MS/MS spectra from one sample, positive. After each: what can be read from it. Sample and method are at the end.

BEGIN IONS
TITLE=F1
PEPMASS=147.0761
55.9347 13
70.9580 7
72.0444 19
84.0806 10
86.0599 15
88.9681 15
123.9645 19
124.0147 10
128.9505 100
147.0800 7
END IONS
Composition C5H11N2O3+; not identified further. A better scan would help confirm this. Elutes at 3.4 min.

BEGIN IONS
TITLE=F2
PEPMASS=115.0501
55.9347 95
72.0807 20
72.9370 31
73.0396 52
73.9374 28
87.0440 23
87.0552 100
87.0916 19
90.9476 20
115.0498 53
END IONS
Ion C4H7N2O2+, likely [M+H]+ of C4H6N2O2; structure open. Elutes at 3.4 min.

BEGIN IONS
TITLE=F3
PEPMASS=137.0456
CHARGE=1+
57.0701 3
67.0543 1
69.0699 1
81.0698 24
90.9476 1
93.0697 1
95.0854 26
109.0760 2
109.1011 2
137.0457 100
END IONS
Ion C5H5N4O+, likely [M+H]+ of C5H4N4O; structure open. Elutes at 3.4 min.

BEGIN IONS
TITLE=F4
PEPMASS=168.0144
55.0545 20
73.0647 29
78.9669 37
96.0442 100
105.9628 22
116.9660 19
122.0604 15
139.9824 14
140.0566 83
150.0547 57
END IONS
Tentative composition C4H10NO2S2+. This spectrum alone may not be enough to confirm it. Elutes at 3.4 min.

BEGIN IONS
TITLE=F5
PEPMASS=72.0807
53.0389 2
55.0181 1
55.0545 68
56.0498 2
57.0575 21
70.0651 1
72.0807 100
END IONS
Composition C4H10N+; not identified further. (p = 1.00). Elutes at 3.4 min.

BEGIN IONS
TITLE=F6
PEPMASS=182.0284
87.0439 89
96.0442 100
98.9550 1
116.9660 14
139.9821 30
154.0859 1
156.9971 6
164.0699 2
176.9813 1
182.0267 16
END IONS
Likely inorganic or metal-containing ion. A better scan would help confirm this. (p = 0.74). Elutes at 3.4 min.

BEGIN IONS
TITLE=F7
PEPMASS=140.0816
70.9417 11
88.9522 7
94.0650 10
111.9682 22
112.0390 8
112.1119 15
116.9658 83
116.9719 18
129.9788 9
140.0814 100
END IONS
Composition C6H10N3O+; not identified further. This ion alone may not settle the call. Elutes at 3.5 min.

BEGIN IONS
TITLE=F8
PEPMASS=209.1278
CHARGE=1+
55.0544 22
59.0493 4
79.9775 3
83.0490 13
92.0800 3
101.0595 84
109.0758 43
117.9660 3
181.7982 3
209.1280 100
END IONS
Tentative composition C11H17N2O2+. (p = 0.82). Elutes at 3.5 min.

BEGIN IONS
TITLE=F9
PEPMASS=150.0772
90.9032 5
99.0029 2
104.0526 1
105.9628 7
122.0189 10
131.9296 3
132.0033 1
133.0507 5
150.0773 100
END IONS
Mass differences fit NH3 to 133.0507. By mass alone: 133.0507 C6H5N4+. Elutes at 3.5 min.

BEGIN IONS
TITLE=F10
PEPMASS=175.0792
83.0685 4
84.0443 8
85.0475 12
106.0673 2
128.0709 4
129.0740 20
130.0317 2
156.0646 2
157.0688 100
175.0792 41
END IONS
Composition C7H12NO4+; not identified further. What was isolated is the M+1 isotope of that ion. Elutes at 3.5 min.

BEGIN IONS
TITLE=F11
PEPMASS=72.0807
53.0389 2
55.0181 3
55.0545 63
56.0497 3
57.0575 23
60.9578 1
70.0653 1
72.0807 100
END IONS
Fragment formulas: 56.0497 C3H6N+, 55.0545 C4H7+. Ion C4H10N+, likely [M+H]+ of C4H9N; structure open. (p = 0.91). Elutes at 3.5 min.
Ranked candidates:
0.19 Pyrrolidine, C1CCNC1 as [M+H]+
0.05 1-amino-2-methylpropan-2-ol, CC(C)(O)CN as [M+H-H2O]+
0.76 other

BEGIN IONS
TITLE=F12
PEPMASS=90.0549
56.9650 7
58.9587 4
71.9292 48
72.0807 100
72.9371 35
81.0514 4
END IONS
Tentative composition C3H8NO2+. Much of the strong signal is not assigned to this ion. Elutes at 3.5 min.

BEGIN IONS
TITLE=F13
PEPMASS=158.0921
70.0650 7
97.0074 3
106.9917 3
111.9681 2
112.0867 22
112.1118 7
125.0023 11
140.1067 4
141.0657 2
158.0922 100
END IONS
Peaks explained: 112.0867 C5H10N3+, 70.0650 C4H8N+. Ion C6H12N3O2+, likely [M+H]+ of C6H11N3O2; structure open. (p = 0.88). Elutes at 3.5 min.

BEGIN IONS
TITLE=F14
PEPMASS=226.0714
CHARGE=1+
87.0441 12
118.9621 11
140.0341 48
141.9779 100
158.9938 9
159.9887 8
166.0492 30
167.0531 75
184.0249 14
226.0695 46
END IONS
Ion C10H12NO5+, likely [M+H]+ of C10H11NO5; structure open. A better scan would help confirm this. (p = 0.77). Elutes at 3.6 min.

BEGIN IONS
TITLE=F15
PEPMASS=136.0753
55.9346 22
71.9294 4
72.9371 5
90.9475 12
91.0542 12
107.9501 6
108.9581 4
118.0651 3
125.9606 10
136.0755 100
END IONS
Assigned ions: 118.0651 C8H8N+, 91.0542 C7H7+. Tentative composition C8H10NO+. Elutes at 3.6 min.

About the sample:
Source: Homo sapiens
Material: stool
Treatment: omnivore diet
Extract: lyophilized
Method: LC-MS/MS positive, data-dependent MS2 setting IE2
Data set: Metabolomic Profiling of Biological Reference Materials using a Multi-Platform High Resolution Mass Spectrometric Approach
Keywords: Metabolomics, Biofluid
Repository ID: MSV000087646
